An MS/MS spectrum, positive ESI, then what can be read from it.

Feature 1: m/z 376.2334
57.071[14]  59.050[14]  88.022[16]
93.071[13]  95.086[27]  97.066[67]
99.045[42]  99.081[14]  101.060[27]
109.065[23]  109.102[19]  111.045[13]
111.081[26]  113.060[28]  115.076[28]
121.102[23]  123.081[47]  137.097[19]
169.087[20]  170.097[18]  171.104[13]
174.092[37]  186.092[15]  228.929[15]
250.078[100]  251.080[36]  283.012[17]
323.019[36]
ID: By mass alone: 137.097 C9H13O+, 123.081 C8H11O+, 121.102 C9H13+, 115.076 C6H11O2+, 113.060 C6H9O2+, 111.081 C7H11O+, 111.045 C6H7O2+, 109.102 C8H13+, 109.065 C7H9O+, 101.060 C5H9O2+, 99.081 C6H11O+, 99.045 C5H7O2+, 97.066 C6H9O+, 95.086 C7H11+, 93.071 C7H9+, 59.050 C3H7O+, 57.071 C4H9+. Elutes at 13.6 min.

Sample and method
Source given for the study: environmental samples
Run details: material: fracking fluid; method: amino acid targeted analysis
Dataset: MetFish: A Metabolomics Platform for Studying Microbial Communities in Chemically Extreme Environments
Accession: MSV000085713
